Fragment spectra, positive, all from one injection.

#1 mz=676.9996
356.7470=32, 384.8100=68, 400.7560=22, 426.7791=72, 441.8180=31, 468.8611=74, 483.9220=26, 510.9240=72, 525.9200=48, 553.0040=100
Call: Reads as inorganic or metal-containing ion. Confidence 0.65. RT 42.8 min.

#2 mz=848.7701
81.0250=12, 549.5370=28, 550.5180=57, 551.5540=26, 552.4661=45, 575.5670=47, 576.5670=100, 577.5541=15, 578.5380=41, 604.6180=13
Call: Fragment formulas: 577.5541 C38H73O3+, 550.5180 C35H68NO3+. Best ion formula, uncertain: C53H102NO6+. RT 42.8 min.

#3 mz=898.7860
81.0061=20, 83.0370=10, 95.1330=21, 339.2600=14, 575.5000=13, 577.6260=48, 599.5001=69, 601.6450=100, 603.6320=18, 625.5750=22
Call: Composition C57H104NO6+; not identified further. Likely class: Glycerolipids. Confidence 0.96. RT 42.8 min.

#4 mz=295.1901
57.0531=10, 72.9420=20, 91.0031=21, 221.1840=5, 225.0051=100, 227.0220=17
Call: Reads as siloxane background ion. This scan alone may not settle the call. Confidence 0.93. RT 42.8 min.

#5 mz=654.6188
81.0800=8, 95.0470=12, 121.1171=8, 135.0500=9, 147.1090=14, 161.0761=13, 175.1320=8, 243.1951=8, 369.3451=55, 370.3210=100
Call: A weak lead: CE 17:1, C44H76O2, [M+NH4]+. Confidence 0.57. RT 42.8 min.

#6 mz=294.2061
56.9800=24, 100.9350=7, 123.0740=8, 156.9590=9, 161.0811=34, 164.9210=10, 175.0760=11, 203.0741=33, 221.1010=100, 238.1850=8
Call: Best ion formula, uncertain: C17H28NO3+. Much of the strong signal is not assigned to this ion. RT 42.8 min.

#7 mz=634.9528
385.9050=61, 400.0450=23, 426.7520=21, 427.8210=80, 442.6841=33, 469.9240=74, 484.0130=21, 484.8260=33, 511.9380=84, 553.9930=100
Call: Reads as inorganic or metal-containing ion. Confidence 0.65. RT 42.8 min.

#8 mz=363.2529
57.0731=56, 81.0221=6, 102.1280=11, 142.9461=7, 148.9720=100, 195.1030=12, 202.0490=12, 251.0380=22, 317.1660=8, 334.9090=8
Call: Best ion formula, uncertain: C22H35O4+. Much of the strong signal is not assigned to this ion. RT 42.8 min.

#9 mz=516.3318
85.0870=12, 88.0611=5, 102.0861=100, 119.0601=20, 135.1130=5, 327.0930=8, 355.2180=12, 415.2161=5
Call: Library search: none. No confident formula. RT 42.8 min.

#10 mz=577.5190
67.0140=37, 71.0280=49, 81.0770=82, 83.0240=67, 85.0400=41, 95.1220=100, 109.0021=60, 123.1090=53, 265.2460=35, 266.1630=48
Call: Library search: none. No confident formula. RT 42.8 min.

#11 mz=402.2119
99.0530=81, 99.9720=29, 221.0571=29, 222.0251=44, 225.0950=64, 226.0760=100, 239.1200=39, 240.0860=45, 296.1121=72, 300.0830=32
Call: Reads as siloxane background ion. This scan alone may not settle the call. Confidence 0.93. RT 42.8 min.

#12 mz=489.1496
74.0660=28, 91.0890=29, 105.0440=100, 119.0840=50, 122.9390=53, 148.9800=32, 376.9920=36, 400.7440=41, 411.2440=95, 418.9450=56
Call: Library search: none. No confident formula. RT 42.8 min.

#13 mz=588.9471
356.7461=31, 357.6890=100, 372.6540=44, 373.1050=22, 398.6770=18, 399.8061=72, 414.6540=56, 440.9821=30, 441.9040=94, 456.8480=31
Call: Reads as inorganic or metal-containing ion. Confidence 0.65. RT 42.8 min.

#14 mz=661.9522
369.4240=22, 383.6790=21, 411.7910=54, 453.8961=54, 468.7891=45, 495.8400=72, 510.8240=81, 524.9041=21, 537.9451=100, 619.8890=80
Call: Reads as inorganic or metal-containing ion. Confidence 0.65. RT 42.8 min.

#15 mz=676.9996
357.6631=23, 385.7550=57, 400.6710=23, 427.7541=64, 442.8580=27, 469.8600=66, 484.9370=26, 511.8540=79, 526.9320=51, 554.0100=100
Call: Reads as inorganic or metal-containing ion. Confidence 0.65. RT 42.8 min.

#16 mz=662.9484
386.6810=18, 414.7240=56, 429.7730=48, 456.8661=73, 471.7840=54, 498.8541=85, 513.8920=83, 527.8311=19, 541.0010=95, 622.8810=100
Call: Reads as inorganic or metal-containing ion. Confidence 0.65. RT 42.8 min.

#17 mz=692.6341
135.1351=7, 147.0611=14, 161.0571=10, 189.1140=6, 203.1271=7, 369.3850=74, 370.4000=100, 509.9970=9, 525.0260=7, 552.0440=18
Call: Composition C47H82NO2+; not identified further. This scan alone may not settle the call. Much of the strong signal is not assigned to this ion. RT 42.8 min.

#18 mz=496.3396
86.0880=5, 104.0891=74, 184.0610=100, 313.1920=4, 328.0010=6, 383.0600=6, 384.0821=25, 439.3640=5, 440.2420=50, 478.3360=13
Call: Best ion formula, uncertain: C24H51NO7P+. This scan alone may not settle the call. RT 42.9 min.

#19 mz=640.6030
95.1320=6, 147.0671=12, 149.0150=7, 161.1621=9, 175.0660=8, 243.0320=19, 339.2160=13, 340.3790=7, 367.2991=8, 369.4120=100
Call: Best ion formula, uncertain: C43H78NO2+. This scan alone may not settle the call. RT 42.9 min.

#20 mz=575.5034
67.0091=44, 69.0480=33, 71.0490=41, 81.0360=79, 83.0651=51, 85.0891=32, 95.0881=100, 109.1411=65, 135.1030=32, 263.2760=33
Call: Best ion formula, uncertain: C37H67O4+. RT 42.9 min.

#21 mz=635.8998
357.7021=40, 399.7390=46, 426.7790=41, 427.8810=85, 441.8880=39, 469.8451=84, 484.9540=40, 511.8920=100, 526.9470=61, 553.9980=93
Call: Reads as inorganic or metal-containing ion. Confidence 0.65. RT 42.9 min.

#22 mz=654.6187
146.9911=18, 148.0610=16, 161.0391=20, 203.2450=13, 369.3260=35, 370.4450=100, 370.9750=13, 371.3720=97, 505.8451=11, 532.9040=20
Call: Composition C44H80NO2+; not identified further. This scan alone may not settle the call. Much of the strong signal is not assigned to this ion. RT 42.9 min.

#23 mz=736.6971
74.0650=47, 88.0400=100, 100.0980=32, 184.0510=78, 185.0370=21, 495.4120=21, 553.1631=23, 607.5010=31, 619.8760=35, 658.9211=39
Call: Best ion formula, uncertain: C50H90NO2+. Much of the strong signal is not assigned to this ion. RT 42.9 min.

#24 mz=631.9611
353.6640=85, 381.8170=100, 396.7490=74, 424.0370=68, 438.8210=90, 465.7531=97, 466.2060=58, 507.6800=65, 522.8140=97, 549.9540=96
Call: Reads as inorganic or metal-containing ion. Confidence 0.65. RT 42.9 min.

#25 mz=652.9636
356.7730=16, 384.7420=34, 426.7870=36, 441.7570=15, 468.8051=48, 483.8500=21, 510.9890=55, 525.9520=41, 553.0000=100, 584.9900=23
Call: Reads as inorganic or metal-containing ion. Confidence 0.65. RT 42.9 min.

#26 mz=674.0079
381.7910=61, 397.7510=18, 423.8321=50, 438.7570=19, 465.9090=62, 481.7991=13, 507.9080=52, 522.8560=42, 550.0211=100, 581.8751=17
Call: Reads as inorganic or metal-containing ion. Confidence 0.65. RT 42.9 min.

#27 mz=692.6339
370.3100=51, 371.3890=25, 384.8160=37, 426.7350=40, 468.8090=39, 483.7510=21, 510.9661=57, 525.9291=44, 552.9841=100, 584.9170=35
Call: Composition C47H82NO2+; not identified further. This scan alone may not settle the call. Much of the strong signal is not assigned to this ion. RT 42.9 min.

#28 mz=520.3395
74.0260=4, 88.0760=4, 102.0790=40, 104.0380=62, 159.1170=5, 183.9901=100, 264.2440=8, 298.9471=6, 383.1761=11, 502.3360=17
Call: Composition C26H51NO7P+; not identified further. This scan alone may not settle the call. Much of the strong signal is not assigned to this ion. RT 42.9 min.

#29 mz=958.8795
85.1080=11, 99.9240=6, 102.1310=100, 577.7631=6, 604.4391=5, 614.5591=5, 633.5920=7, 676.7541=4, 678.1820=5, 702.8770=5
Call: Best ion formula, uncertain: C61H116NO6+. Much of the strong signal is not assigned to this ion. RT 42.9 min.

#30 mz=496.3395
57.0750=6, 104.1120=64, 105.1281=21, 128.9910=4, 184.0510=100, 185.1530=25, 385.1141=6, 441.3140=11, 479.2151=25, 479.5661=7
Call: Best ion formula, uncertain: C24H51NO7P+. Likely class: Glycerophospholipids. Confidence 0.69. RT 42.9 min.

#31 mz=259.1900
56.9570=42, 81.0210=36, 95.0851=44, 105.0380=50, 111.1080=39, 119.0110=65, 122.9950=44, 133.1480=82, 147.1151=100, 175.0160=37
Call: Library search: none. No confident formula. RT 42.9 min.

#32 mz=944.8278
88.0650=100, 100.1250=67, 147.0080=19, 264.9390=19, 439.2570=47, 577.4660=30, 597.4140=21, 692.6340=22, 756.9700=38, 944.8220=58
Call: Best ion formula, uncertain: C59H110NO7+. Another ion of the same compound would help confirm this. RT 42.9 min.

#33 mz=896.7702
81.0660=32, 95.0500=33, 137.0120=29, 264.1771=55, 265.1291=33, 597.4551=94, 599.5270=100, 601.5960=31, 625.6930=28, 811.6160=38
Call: Composition C57H102NO6+; not identified further. RT 42.9 min.

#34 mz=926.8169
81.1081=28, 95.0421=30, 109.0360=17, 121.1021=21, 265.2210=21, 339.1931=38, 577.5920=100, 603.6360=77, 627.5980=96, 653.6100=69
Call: Composition C59H108NO6+; not identified further. RT 42.9 min.

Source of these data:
Source: Homo sapiens
Instrument: Orbitrap Eclipse
Method: MS/MS in quadrupole linear ion trap
Material: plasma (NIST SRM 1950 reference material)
Data set: Maximizing MS/MS Acquisition for Lipidomics Using Capillary Separation and Orbitrap Tribrid Mass Spectrometer
Repository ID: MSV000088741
